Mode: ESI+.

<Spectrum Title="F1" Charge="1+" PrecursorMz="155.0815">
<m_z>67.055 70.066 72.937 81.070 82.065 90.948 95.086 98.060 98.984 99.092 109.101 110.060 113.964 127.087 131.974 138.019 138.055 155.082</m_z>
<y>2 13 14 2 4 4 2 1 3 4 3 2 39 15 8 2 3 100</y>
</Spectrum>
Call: Composition C7H11N2O2+; not identified further. tR 2.1 min.

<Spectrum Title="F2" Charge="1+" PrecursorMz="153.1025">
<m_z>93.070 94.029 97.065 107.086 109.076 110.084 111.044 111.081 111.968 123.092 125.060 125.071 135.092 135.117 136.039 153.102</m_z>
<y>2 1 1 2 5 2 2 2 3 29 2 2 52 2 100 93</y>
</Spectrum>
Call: Likely formula C8H12N2O ([M+H]+, ion C8H13N2O+). tR 3.2 min.

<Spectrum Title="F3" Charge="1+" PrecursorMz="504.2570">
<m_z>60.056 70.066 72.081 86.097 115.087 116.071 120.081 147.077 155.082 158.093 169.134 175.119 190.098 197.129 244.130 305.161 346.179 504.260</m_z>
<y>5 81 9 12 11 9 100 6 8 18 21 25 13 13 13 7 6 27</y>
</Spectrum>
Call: Small ions: 169.134 C9H17N2O+, 158.093 C6H12N3O2+, 120.081 C8H10N+, 116.071 C5H10NO2+, 115.087 C5H11N2O+, 86.097 C5H12N+, 72.081 C4H10N+, 70.066 C4H8N+. Formula candidates: C22H38N3O10+ (91% of fragment height). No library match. tR 3.8 min.

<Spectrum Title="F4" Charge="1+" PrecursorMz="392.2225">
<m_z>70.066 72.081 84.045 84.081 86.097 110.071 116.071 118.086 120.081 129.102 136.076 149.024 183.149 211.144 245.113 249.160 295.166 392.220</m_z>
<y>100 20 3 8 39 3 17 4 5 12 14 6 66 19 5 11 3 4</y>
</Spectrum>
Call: Small ions: 129.102 C6H13N2O+, 120.081 C8H10N+, 116.071 C5H10NO2+, 86.097 C5H12N+, 84.081 C5H10N+, 72.081 C4H10N+, 70.066 C4H8N+. Formula candidates: C17H34N3O5S+ (98% of fragment height). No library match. tR 4.1 min.

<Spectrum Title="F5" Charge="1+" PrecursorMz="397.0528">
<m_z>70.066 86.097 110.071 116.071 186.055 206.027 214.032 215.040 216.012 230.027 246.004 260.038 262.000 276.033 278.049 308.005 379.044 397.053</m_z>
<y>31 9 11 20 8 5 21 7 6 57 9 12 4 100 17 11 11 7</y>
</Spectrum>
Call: Ion formula probably C16H17N2O6S2+. Confidence 0.80. tR 6.0 min.
Peaks: m/z 70.066 C4H8N+; m/z 116.071 C5H10NO2+; m/z 186.055 C11H8NO2+; m/z 206.027 C10H8NO2S+; m/z 214.032 C12H8NOS+; m/z 216.012 C11H6NO2S+; m/z 230.027 C12H8NO2S+; m/z 260.038 C13H10NO3S+; m/z 262.000 C12H8NO2S2+; m/z 276.033 C13H10NO4S+; m/z 278.049 C13H12NO4S+; m/z 308.005 C13H10NO4S2+ (loss of C3H7NO2); m/z 379.044 C16H15N2O5S2+ (loss of H2O); m/z 397.053 C16H17N2O6S2+ (precursor)

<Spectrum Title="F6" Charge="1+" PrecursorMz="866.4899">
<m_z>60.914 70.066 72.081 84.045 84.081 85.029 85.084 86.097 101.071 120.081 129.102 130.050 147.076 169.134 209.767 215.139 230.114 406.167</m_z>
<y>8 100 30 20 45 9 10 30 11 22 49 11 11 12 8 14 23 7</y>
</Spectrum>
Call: Small ions: 169.134 C9H17N2O+, 147.076 C5H11N2O3+, 130.050 C5H8NO3+, 129.102 C6H13N2O+, 120.081 C8H10N+, 101.071 C4H9N2O+, 86.097 C5H12N+, 85.029 C4H5O2+, 84.081 C5H10N+, 84.045 C4H6NO+, 72.081 C4H10N+, 70.066 C4H8N+. No formula scored well. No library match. tR 6.9 min.

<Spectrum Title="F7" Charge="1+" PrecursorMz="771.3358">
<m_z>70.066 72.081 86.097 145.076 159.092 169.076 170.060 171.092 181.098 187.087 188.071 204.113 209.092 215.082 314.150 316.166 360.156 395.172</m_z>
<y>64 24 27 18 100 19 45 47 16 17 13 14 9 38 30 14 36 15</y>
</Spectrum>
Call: Small ions: 171.092 C11H11N2+, 159.092 C10H11N2+, 145.076 C9H9N2+, 86.097 C5H12N+, 72.081 C4H10N+, 70.066 C4H8N+. No formula scored well. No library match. tR 7.2 min.

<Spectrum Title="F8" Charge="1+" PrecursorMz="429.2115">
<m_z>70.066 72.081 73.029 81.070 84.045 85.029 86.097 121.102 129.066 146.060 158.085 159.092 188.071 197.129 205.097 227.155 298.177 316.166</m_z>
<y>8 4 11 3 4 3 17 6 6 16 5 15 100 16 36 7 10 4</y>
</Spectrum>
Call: Likely formula C22H28N4O5 ([M+H]+, ion C22H29N4O5+). Confidence 0.79. tR 7.5 min.
Peaks: m/z 70.066 C4H8N+; m/z 72.081 C4H10N+; m/z 73.029 C3H5O2+; m/z 84.045 C4H6NO+; m/z 86.097 C5H12N+; m/z 121.102 C9H13+; m/z 129.066 C5H9N2O2+; m/z 146.060 C9H8NO+; m/z 159.092 C10H11N2+; m/z 188.071 C11H10NO2+; m/z 197.129 C10H17N2O2+; m/z 205.097 C11H13N2O2+; m/z 227.155 C15H19N2+; m/z 298.177 C14H24N3O4+; m/z 316.166 C17H22N3O3+
Ranked candidates for C22H28N4O5 [M+H]+: CCC(C)C(NC(=O)C1CCC(=O)N1)C(=O)NC(Cc1c[nH]c2ccccc12)C(=O)O (in silico), p=0.14; not listed, p=0.86

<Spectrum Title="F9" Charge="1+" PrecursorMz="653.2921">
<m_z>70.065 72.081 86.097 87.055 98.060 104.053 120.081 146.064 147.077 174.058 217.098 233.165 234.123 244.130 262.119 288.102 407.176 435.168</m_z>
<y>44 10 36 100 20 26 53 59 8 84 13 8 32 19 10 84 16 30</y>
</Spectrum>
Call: Small ions: 147.077 C5H11N2O3+, 120.081 C8H10N+, 98.060 C5H8NO+, 87.055 C3H7N2O+, 86.097 C5H12N+, 72.081 C4H10N+, 70.065 C4H8N+. No formula scored well. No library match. tR 7.8 min.

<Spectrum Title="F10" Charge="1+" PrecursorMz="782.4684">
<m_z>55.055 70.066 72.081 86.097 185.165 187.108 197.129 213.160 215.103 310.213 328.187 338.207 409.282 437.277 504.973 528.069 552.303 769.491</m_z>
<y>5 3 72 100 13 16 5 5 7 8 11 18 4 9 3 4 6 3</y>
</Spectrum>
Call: Small ions: 86.097 C5H12N+, 72.081 C4H10N+. No formula scored well. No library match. tR 9.0 min.

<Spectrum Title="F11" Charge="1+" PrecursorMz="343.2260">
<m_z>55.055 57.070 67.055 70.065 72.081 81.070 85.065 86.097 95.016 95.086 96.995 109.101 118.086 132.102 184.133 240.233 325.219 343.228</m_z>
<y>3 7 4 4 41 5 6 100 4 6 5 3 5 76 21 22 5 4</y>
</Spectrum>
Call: Small ions: 132.102 C6H14NO2+, 95.086 C7H11+, 86.097 C5H12N+, 85.065 C5H9O+, 81.070 C6H9+, 72.081 C4H10N+, 57.070 C4H9+. No formula scored well. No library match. tR 10.5 min.

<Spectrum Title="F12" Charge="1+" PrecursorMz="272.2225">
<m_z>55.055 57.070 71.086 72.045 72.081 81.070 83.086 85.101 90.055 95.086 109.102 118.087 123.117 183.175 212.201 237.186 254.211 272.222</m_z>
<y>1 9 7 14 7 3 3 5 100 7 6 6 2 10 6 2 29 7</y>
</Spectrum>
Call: [M+H]+ of C15H29NO3; probably 3-(dodecanoylamino)propanoic acid, CCCCCCCCCCCC(=O)NCCC(=O)O or a near isomer. Confidence 0.71. tR 11.5 min.
Peaks: m/z 57.070 C4H9+; m/z 71.086 C5H11+; m/z 72.045 C3H6NO+; m/z 72.081 C4H10N+; m/z 85.101 C6H13+; m/z 90.055 C3H8NO2+; m/z 95.086 C7H11+; m/z 109.102 C8H13+; m/z 118.087 C5H12NO2+; m/z 183.175 C12H23O+ (loss of C3H7NO2); m/z 212.201 C13H26NO+ (loss of C2H4O2); m/z 254.211 C15H28NO2+ (loss of H2O); m/z 272.222 C15H30NO3+ (precursor)
Ranked candidates for C15H29NO3 [M+H]+: 3-(dodecanoylamino)propanoic acid, CCCCCCCCCCCC(=O)NCCC(=O)O, p=0.71; N-Dodecanoyl-N-methylglycine, CCCCCCCCCCCC(=O)N(C)CC(=O)O, p=0.03; not listed, p=0.26

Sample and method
Source given for the study: 818|Bacteroides thetaiotaomicron
Mass spectrometer: Q Exactive
Treatment: Fries extract
Method: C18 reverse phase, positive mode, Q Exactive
Medium: PSB
Extract: C18 SPE, methanol-water (1:1)
Time: 0 h
Data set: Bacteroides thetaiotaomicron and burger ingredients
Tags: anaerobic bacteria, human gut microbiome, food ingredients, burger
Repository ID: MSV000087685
